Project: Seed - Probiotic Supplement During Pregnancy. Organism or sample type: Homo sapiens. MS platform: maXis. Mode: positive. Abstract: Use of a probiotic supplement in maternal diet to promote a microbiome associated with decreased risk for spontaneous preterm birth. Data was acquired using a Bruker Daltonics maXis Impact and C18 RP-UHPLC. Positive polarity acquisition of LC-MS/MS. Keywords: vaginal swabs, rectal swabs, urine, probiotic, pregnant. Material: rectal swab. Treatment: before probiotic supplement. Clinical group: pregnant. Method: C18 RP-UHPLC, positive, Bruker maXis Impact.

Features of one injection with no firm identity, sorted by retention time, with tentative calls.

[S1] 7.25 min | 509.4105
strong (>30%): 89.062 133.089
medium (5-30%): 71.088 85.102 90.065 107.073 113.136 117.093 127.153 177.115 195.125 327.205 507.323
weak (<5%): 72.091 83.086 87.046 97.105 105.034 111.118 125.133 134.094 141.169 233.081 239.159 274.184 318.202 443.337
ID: Ion formula C27H57O8+; adduct and structure open. A better scan would help confirm this. Some main peaks are unassigned, so the spectrum may be mixed.

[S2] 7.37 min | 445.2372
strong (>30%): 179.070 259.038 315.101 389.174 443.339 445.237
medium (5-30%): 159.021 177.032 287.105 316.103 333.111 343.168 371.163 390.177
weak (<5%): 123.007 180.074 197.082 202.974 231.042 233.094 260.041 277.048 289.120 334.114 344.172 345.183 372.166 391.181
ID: Best ion formula, uncertain: C20H39NaO7P+. A better scan would help confirm this. (p = 0.81).
Peak formulas, by exact mass: 179.070 = C10H11O3+ | 259.038 = C8H13NaO6P+ | 277.048 = C8H15NaO7P+ | 287.105 = C11H21NaO5P+ | 315.101 = C12H21NaO6P+ | 333.111 = C12H23NaO7P+ | 371.163 = C16H29NaO6P+ | 389.174 = C16H31NaO7P+ | 445.237 = C20H39NaO7P+ precursor

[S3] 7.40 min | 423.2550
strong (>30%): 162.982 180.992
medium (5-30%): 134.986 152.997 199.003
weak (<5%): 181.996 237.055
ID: Best ion formula, uncertain: C20H40O7P+. A better scan would help confirm this. Some main peaks are unassigned, so the spectrum may be mixed.

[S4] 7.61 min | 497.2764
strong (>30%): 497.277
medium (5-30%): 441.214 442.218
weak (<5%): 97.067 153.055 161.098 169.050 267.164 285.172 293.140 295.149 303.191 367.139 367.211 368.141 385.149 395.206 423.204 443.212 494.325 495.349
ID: Ion formula C28H43NaO4P+; adduct and structure open. Another ion of the same compound would help confirm this.

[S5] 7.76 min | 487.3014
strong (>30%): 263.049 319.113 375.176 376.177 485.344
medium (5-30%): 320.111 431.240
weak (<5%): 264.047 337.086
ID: [M+H]+ of C29H43O4P; best candidate, uncertain: CC(C)(C)c1cc2c(c(C(C)(C)C)c1)OP(=O)(O)Oc1c(cc(C(C)(C)C)cc1C(C)(C)C)C2. (p = 0.57).
Peak formulas, by exact mass: 319.113 = C17H20O4P+ | 375.176 = C21H28O4P+ | 431.240 = C25H36O4P+
Chance of each structure for C29H43O4P [M+H]+: CC(C)(C)c1cc2c(c(C(C)(C)C)c1)OP(=O)(O)Oc1c(cc(C(C)(C)C)cc1C(C)(C)C)C2, p=57% | something else, p=43%

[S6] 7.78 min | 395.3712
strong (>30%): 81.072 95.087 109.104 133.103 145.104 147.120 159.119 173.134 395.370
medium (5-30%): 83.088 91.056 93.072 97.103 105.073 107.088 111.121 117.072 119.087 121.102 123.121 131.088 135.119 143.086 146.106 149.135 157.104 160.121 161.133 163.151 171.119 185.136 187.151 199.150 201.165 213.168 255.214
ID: Ion C29H47+, likely [M+H-2H2O]+ of C29H50O2; structure open. (p = 0.90).
Peak formulas, by exact mass: 81.072 = C6H9+ | 91.056 = C7H7+ | 93.072 = C7H9+ | 95.087 = C7H11+ | 97.103 = C7H13+ | 107.088 = C8H11+ | 117.072 = C9H9+ | 119.087 = C9H11+ | 121.102 = C9H13+ | 133.103 = C10H13+ | 143.086 = C11H11+ | 149.135 = C11H17+ | 159.119 = C12H15+ | 161.133 = C12H17+ | 171.119 = C13H15+ | 173.134 = C13H17+ | 199.150 = C15H19+ | 201.165 = C15H21+ | 255.214 = C19H27+ | 395.370 = C29H47+ precursor

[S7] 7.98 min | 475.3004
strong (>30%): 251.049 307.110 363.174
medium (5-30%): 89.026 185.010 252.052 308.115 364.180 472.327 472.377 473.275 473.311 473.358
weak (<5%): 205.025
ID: Ion C28H44O4P+, likely [M+H]+ of C28H43O4P; structure open. (p = 0.88).
Peak formulas, by exact mass: 307.110 = C16H20O4P+ | 363.174 = C20H28O4P+
Chance of each structure for C28H43O4P [M+H]+: bis(2,4-ditert-butylphenyl) hydrogen phosphate, CC(C)(C)c1ccc(OP(=O)(O)Oc2ccc(C(C)(C)C)cc2C(C)(C)C)c(C(C)(C)C)c1, p=30% | bis(2,6-ditert-butylphenyl) hydrogen phosphate, CC(C)(C)c1cccc(C(C)(C)C)c1OP(=O)(O)Oc1c(C(C)(C)C)cccc1C(C)(C)C, p=7% | CC(C)(C)CC(C)(C)c1ccc(OP(=O)(O)Oc2ccc(C(C)(C)CC(C)(C)C)cc2)cc1, p=4% | bis(3,5-ditert-butylphenyl) hydrogen phosphate, CC(C)(C)c1cc(OP(=O)(O)Oc2cc(C(C)(C)C)cc(C(C)(C)C)c2)cc(C(C)(C)C)c1, p=3% | something else, p=56%

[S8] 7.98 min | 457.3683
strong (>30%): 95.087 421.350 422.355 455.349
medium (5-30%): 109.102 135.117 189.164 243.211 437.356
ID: Best ion formula, uncertain: C30H49O3+. (p = 0.90).
Peak formulas, by exact mass: 95.087 = C7H11+ | 109.102 = C8H13+ | 135.117 = C10H15+ | 189.164 = C14H21+ | 243.211 = C18H27+ | 421.350 = C30H45O+
Chance of each structure for C30H48O3 [M+H]+: CC1=CC(=O)C2(C)C(O)CC3(C)C(CCC4C5(C)CCC(O)C(C)(C)C5CCC43C)C2C1C, p=14% | CC(C)=CC(C)=C(C)C1C2CCC3C4(C)CCC(O)C(C)(C)C4CCC3(C)C23COC1(O)C3, p=3% | something else, p=83%

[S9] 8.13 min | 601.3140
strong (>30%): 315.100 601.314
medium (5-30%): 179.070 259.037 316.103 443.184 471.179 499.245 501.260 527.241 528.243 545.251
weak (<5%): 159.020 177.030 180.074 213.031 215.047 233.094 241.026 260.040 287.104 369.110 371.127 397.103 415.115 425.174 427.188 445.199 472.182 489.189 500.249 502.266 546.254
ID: Ion C28H51NaO10P+, likely [M+Na]+ of C28H51O10P; structure open. A better scan would help confirm this. (p = 0.77).
Peak formulas, by exact mass: 427.188 = C19H33NaO7P+ | 471.179 = C20H33NaO9P+ | 527.241 = C24H41NaO9P+ | 545.251 = C24H43NaO10P+ | 601.314 = C28H51NaO10P+ precursor

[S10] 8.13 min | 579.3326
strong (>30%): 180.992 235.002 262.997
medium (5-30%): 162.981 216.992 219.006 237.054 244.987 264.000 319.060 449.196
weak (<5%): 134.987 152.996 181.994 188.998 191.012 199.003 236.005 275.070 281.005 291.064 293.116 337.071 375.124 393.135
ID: Best ion formula, uncertain: C28H52O10P+. A better scan would help confirm this.

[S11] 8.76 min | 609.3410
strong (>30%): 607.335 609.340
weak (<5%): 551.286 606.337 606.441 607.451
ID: Likely siloxane background ion. A better scan would help confirm this. (p = 0.93)

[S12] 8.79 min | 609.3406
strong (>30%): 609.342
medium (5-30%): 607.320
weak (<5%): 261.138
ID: Likely siloxane background ion. A better scan would help confirm this. (p = 0.93)

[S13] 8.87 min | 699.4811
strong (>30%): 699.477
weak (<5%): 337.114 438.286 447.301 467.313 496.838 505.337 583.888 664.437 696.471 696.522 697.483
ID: Best ion formula, uncertain: C40H68NaO8+. A better scan would help confirm this.

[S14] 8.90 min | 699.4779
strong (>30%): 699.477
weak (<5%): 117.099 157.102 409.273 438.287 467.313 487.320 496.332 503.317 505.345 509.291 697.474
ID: Best ion formula, uncertain: C40H68NaO8+. A better scan would help confirm this. (p = 0.65).
Peak formulas, by exact mass: 157.102 = C12H13+ | 409.273 = C25H38NaO3+ | 467.313 = C28H44NaO4+ | 487.320 = C24H48NaO8+ | 505.345 = C28H50NaO6+

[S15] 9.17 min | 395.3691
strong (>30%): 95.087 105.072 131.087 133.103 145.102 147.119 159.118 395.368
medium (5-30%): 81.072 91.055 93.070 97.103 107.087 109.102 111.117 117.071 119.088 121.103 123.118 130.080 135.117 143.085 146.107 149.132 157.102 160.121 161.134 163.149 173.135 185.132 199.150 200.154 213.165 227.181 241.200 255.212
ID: Best ion formula, uncertain: C29H47+. Likely class: Steroids and steroid derivatives. (p = 0.88).
Peak formulas, by exact mass: 91.055 = C7H7+ | 93.070 = C7H9+ | 95.087 = C7H11+ | 97.103 = C7H13+ | 105.072 = C8H9+ | 107.087 = C8H11+ | 109.102 = C8H13+ | 111.117 = C8H15+ | 117.071 = C9H9+ | 121.103 = C9H13+ | 123.118 = C9H15+ | 131.087 = C10H11+ | 133.103 = C10H13+ | 135.117 = C10H15+ | 143.085 = C11H11+ | 145.102 = C11H13+ | 149.132 = C11H17+ | 157.102 = C12H13+ | 159.118 = C12H15+ | 161.134 = C12H17+ | 163.149 = C12H19+ | 185.132 = C14H17+ | 199.150 = C15H19+ | 213.165 = C16H21+ | 227.181 = C17H23+ | 255.212 = C19H27+ | 395.368 = C29H47+ precursor
Chance of each structure: Ikshusterol, CCC(CCC(C)C1CCC2C3C(O)C=C4CC(O)CCC4(C)C3CCC12C)C(C)C as [M+H-2H2O]+, p=19% | Stigmast-4-ene-3,6-diol, CCC(CCC(C)C1CCC2C3CC(O)C4=CC(O)CCC4(C)C3CCC12C)C(C)C as [M+H-2H2O]+, p=4% | CCC(CCC(C)C1CCC2C3C=CC4=CC=CCC4(C)C3CCC12C)C(C)C as [M+H]+, p=4% | something else, p=73%

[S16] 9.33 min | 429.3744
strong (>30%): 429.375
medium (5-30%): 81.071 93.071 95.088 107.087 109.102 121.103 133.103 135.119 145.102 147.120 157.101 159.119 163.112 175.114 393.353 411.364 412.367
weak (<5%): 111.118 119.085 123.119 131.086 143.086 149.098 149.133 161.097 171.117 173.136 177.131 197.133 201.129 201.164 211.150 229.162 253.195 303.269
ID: [M+H]+ of C29H48O2; a weak lead is CCC(CCC(C)C1CCC2C3C(=O)C=C4CC(O)CCC4(C)C3CCC12C)C(C)C or something close to it. Likely class: Steroids and steroid derivatives. (p = 0.51).
Peak formulas, by exact mass: 81.071 = C6H9+ | 93.071 = C7H9+ | 95.088 = C7H11+ | 107.087 = C8H11+ | 109.102 = C8H13+ | 111.118 = C8H15+ | 119.085 = C9H11+ | 121.103 = C9H13+ | 131.086 = C10H11+ | 133.103 = C10H13+ | 143.086 = C11H11+ | 145.102 = C11H13+ | 149.098 = C10H13O+ | 149.133 = C11H17+ | 157.101 = C12H13+ | 159.119 = C12H15+ | 161.097 = C11H13O+ | 163.112 = C11H15O+ | 171.117 = C13H15+ | 175.114 = C12H15O+ | 197.133 = C15H17+ | 201.129 = C14H17O+ | 201.164 = C15H21+ | 211.150 = C16H19+ | 303.269 = C21H35O+ | 393.353 = C29H45+ | 411.364 = C29H47O+ | 429.375 = C29H49O2+ precursor
Chance of each structure for C29H48O2 [M+H]+: CCC(CCC(C)C1CCC2C3C(=O)C=C4CC(O)CCC4(C)C3CCC12C)C(C)C, p=24% | 6alpha-hydroxystigmast-4-en-3-one, CCC(CCC(C)C1CCC2C3CC(O)C4=CC(=O)CCC4(C)C3CCC12C)C(C)C, p=10% | CCC(CCC(C)C1CCC2C3C(C=O)=C4CC(O)CCC4(C)C3CCC12C)C(C)C, p=5% | something else, p=61%
